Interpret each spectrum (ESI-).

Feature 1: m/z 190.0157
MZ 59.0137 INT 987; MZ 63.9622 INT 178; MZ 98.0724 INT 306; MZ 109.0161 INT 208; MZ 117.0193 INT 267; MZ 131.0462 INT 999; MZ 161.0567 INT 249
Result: No confident formula. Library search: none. Observed at 581 s. CE 40.

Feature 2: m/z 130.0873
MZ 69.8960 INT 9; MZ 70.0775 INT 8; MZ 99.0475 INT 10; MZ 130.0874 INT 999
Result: Tentative composition C6H12NO2-. Observed at 578 s. CE 40.

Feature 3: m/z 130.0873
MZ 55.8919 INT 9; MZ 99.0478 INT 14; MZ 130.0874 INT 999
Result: The ion is C6H12NO2-. This scan alone may not settle the call. Observed at 589 s. CE 40.

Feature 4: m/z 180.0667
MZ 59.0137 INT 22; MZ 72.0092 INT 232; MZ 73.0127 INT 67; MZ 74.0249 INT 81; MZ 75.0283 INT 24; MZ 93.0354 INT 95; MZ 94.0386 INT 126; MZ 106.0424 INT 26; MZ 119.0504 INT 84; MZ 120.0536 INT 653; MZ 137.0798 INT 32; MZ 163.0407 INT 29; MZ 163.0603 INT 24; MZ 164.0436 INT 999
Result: The ion is C9H10NO3-. Some main peaks are unassigned, so the spectrum may be mixed. Observed at 496 s. CE 40.

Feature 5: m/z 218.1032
MZ 71.0138 INT 150 C3H3O2-; MZ 71.0503 INT 117 C4H7O-; MZ 72.0172 INT 37; MZ 72.0536 INT 89; MZ 88.0408 INT 999 C3H6NO2-; MZ 89.0441 INT 483; MZ 99.0461 INT 31; MZ 100.0492 INT 22; MZ 117.0756 INT 31; MZ 146.0822 INT 378 C6H12NO3- loss of C3H4O2; MZ 147.0858 INT 735
Result: [M-H]- of C9H17NO5, probably pantothenic acid, CC(C)(CO)C(O)C(=O)NCCC(=O)O. Likely class: Organooxygen compounds. (p = 0.72). Observed at 443 s. CE 40.
Structure candidates for C9H17NO5 [M-H]-, most likely first: pantothenic acid, CC(C)(CO)C(O)C(=O)NCCC(=O)O: 0.72 | CC(C)(CO)C(O)C(=O)OCCC(N)=O: 0.06 | 3-[(2,5-dihydroxy-4-methylpentanoyl)amino]propanoic acid, CC(CO)CC(O)C(=O)NCCC(=O)O: 0.03 | other: 0.19

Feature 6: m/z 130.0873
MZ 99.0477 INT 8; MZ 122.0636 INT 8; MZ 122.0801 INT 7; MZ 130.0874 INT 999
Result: The ion is C6H12NO2-. Observed at 555 s. CE 40.

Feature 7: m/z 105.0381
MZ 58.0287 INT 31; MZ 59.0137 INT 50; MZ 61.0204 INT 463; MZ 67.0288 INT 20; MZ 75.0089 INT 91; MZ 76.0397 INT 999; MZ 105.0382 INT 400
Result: No confident formula. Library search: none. Observed at 515 s. CE 40.

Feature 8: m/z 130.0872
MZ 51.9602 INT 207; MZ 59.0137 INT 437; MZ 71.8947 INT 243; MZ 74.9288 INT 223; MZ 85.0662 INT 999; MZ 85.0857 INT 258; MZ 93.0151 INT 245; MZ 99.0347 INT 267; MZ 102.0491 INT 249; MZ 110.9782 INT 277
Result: The ion is C6H12NO2-. Some main peaks are unassigned, so the spectrum may be mixed. Observed at 491 s. CE 40.

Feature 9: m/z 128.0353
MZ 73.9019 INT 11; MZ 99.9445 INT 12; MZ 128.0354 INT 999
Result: Tentative composition C5H6NO3-. This scan alone may not settle the call. Observed at 462 s. CE 40.

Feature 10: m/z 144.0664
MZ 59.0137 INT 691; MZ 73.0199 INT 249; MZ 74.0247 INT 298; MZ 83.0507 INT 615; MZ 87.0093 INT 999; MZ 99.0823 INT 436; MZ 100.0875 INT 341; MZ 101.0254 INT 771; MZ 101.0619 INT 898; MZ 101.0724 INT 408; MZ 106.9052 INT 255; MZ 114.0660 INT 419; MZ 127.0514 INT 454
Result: The ion is C6H10NO3-. This scan alone may not settle the call. The spectrum may be mixed. Observed at 520 s. CE 40.

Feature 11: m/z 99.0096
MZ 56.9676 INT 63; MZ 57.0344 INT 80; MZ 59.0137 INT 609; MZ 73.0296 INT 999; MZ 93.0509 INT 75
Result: Tentative composition C4H3O3-. Some main peaks are unassigned, so the spectrum may be mixed. Observed at 589 s. CE 40.

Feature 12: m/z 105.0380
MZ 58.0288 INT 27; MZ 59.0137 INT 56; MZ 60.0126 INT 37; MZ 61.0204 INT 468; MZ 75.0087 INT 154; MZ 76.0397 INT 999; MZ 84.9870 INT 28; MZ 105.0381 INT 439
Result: No confident formula. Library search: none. Observed at 493 s. CE 40.

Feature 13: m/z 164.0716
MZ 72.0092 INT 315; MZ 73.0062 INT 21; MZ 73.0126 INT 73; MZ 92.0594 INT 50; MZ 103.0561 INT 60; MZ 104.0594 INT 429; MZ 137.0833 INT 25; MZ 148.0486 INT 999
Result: The ion is C9H10NO2-. Some main peaks are unassigned, so the spectrum may be mixed. Observed at 446 s. CE 40.

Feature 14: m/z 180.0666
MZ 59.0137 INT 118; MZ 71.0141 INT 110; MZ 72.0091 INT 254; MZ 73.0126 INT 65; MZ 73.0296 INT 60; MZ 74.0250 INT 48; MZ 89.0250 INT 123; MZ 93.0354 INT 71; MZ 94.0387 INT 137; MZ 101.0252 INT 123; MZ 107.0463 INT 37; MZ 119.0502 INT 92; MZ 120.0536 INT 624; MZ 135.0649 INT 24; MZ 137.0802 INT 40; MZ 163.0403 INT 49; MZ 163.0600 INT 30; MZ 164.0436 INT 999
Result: The ion is C9H10NO3-. Some main peaks are unassigned, so the spectrum may be mixed. Observed at 507 s. CE 40.

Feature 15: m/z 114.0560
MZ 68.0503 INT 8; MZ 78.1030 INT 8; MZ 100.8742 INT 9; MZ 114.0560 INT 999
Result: The ion is C5H8NO2-. Observed at 517 s. CE 40.

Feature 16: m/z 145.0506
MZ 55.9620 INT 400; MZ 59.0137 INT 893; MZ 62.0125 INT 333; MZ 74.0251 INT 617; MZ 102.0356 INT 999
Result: The ion is C6H9O4-. Some main peaks are unassigned, so the spectrum may be mixed. The spectrum may be mixed. Observed at 543 s. CE 40.

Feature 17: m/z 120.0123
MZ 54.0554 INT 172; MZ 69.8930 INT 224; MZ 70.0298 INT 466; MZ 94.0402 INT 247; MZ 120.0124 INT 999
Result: C3H6NO2S-; most likely C3H7NO2S as [M-H]-. No structure assigned. Observed at 574 s. CE 40.

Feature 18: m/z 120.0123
MZ 50.0158 INT 120; MZ 59.0137 INT 252 C2H3O2- loss of CH3NS; MZ 61.0201 INT 162; MZ 65.0487 INT 149; MZ 70.0298 INT 754 C3H4NO- loss of H2OS; MZ 88.0411 INT 251 C3H6NO2- loss of S; MZ 91.0591 INT 196; MZ 120.0118 INT 999 precursor
Result: Tentative composition C3H6NO2S-. (p = 0.89). Observed at 552 s. CE 40.
Structure candidates for C3H7NO2S [M-H]-, most likely first: 3-sulfanyloxypropanamide, NC(=O)CCOS: 0.09 | 2-hydroxy-N-sulfanylpropanamide, CC(O)C(=O)NS: 0.05 | Cysteine, NC(CS)C(=O)O: 0.04 | other: 0.82

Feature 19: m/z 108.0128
MZ 63.9623 INT 999; MZ 64.9702 INT 119 HO2S- loss of C2H5N; MZ 108.0128 INT 79 precursor
Result: [M-H]- of C2H7NO2S, probably Hypotaurine, NCCS(=O)O. (p = 0.72). Observed at 578 s. CE 40.
Structure candidates for C2H7NO2S [M-H]-, most likely first: Hypotaurine, NCCS(=O)O: 0.72 | [methyl(sulfino)amino]methane, CN(C)S(=O)O: 0.13 | CCN[SH](=O)=O: 0.03 | other: 0.12

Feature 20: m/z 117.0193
MZ 73.0296 INT 999 C3H5O2- loss of CO2; MZ 74.0248 INT 133; MZ 99.0097 INT 95 C4H3O3- loss of H2O; MZ 117.0194 INT 303 precursor
Result: [M-H]- of C4H6O4, probably Succinic acid, O=C(O)CCC(=O)O. (p = 0.83). Observed at 591 s. CE 40.
Structure candidates for C4H6O4 [M-H]-, most likely first: Succinic acid, O=C(O)CCC(=O)O: 0.83 | other: 0.17

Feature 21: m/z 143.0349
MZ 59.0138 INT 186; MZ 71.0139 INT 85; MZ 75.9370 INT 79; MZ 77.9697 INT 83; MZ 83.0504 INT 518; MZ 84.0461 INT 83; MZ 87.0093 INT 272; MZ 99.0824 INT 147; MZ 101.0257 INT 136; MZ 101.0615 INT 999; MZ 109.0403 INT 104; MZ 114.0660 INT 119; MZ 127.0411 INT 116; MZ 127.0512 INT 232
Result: C6H7O4-; most likely C6H8O4 as [M-H]-. No structure assigned. Some main peaks are unassigned, so the spectrum may be mixed. Observed at 535 s. CE 40.

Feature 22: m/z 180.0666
MZ 58.9135 INT 36; MZ 59.0137 INT 619 C2H3O2-; MZ 71.0139 INT 684 C3H3O2-; MZ 72.0093 INT 218 C2H2NO2-; MZ 73.0126 INT 56; MZ 73.0296 INT 314 C3H5O2-; MZ 83.0146 INT 55 C4H3O2- loss of C5H7NO; MZ 85.0299 INT 118 C4H5O2- loss of C5H5NO; MZ 89.0249 INT 832 C3H5O3- loss of C6H5N; MZ 93.0353 INT 40 C6H5O- loss of C3H5NO2; MZ 94.0388 INT 131; MZ 97.0306 INT 61; MZ 101.0251 INT 660 C4H5O3- loss of C5H5N; MZ 106.0421 INT 43; MZ 113.0244 INT 122 C5H5O3- loss of C4H5N; MZ 115.0396 INT 50 C5H7O3- loss of C4H3N; MZ 119.0349 INT 126; MZ 119.0500 INT 92 C8H7O- loss of CH3NO2; MZ 120.0535 INT 588; MZ 130.9617 INT 43; MZ 163.0613 INT 100; MZ 164.0436 INT 999
Result: The ion is C9H10NO3-. This scan alone may not settle the call. (p = 0.92). Observed at 519 s. CE 40.
Structure candidates for C9H11NO3 [M-H]-, most likely first: Tyrosine, NC(Cc1ccc(O)cc1)C(=O)O: 0.34 | other: 0.66

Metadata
Organism or sample type: Mus musculus
Acquired on: Thermo Q Exactive Orbitrap
Study design: Mouse embryonic stem cell derived eye organoids were analysed by LC-MS/MS without isotopic labeling to document the natural abundance of isotopic carbons in metabolites. Three biologically independent samples were collected with no treatment.
Extract: 80% methanol
Strain: Rx-GFP knock-in EB5 embryonic stem cell line
Material: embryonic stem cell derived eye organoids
Treatment: none (no isotopic labeling)
Genotype: wild type
Study: Natural abundance of isotopic metabolite detection in mouse eye orgnaoids.
